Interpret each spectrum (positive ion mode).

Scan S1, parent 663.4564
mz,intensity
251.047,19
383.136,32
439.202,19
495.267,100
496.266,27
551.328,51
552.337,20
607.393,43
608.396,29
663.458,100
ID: Mass differences fit C4H8 to 607.393. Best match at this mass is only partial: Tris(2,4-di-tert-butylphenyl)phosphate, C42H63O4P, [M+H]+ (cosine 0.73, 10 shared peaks). Elutes at 10.0 min.

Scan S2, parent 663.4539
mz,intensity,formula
327.077,26,C18H16O4P+
383.142,18,C22H24O4P+
439.207,15,
495.266,50,C30H40O4P+
496.270,17,
551.328,37,C34H48O4P+
552.331,27,
607.391,38,C38H56O4P+
608.398,15,C38H57O4P+•
663.454,100,C42H64O4P+ (precursor)
ID: Likely Tris(2,4-di-tert-butylphenyl)phosphate, CC(C)(C)c1ccc(OP(=O)(Oc2ccc(C(C)(C)C)cc2C(C)(C)C)Oc2ccc(C(C)(C)C)cc2C(C)(C)C)c(C(C)(C)C)c1 (C42H63O4P, [M+H]+). Likely class: Organic phosphoric acids and derivatives. Estimated probability 0.80. Elutes at 10.0 min.
Ranked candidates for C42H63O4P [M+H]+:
- Tris(2,4-di-tert-butylphenyl)phosphate, CC(C)(C)c1ccc(OP(=O)(Oc2ccc(C(C)(C)C)cc2C(C)(C)C)Oc2ccc(C(C)(C)C)cc2C(C)(C)C)c(C(C)(C)C)c1 (0.80)
- something else (0.20)

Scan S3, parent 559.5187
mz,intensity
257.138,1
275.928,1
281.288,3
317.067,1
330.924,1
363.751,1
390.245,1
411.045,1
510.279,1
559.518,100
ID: Tentative composition C34H68N2NaO2+. Another ion of the same compound would help confirm this. Elutes at 10.3 min.

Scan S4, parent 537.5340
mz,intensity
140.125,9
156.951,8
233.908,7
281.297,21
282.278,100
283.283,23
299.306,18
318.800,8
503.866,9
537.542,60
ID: Formula candidates: C34H69N2O2+, score 0.40. Elutes at 10.3 min.

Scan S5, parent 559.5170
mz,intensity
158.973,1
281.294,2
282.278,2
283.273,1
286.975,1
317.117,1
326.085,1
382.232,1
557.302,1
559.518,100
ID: Tentative composition C34H68N2NaO2+. Another ion of the same compound would help confirm this. Elutes at 10.3 min.

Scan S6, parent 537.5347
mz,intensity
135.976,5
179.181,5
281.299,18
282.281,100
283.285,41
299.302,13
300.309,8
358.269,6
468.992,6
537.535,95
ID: Ion formula C34H69N2O2+; adduct and structure open. This scan alone may not settle the call. Elutes at 10.3 min.

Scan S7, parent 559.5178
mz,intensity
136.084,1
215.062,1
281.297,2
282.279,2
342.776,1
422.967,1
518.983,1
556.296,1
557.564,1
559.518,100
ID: Tentative composition C34H68N2NaO2+. Another ion of the same compound would help confirm this. Elutes at 10.3 min.

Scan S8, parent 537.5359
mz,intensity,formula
281.296,24,C18H37N2+
282.280,100,C18H36NO+
283.282,31,
299.309,22,
300.308,10,
300.333,6,
363.820,7,
367.195,9,
369.006,6,
537.539,88,C34H69N2O2+ (precursor)
ID: Tentative composition C34H69N2O2+. This scan alone may not settle the call. Estimated probability 0.87. Elutes at 10.3 min.
Ranked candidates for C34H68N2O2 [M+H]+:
- N-[2-(hexadecanoylamino)ethyl]hexadecanamide, CCCCCCCCCCCCCCCC(=O)NCCNC(=O)CCCCCCCCCCCCCCC (0.22)
- 2-hexyl-N-[2-(2-hexyldecanoylamino)ethyl]decanamide, CCCCCCCCC(CCCCCC)C(=O)NCCNC(=O)C(CCCCCC)CCCCCCCC (0.05)
- something else (0.73)

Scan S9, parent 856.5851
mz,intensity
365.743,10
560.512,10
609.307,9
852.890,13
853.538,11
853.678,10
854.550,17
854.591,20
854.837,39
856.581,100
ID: Tentative composition C50H83NO8P+. Elutes at 10.5 min.
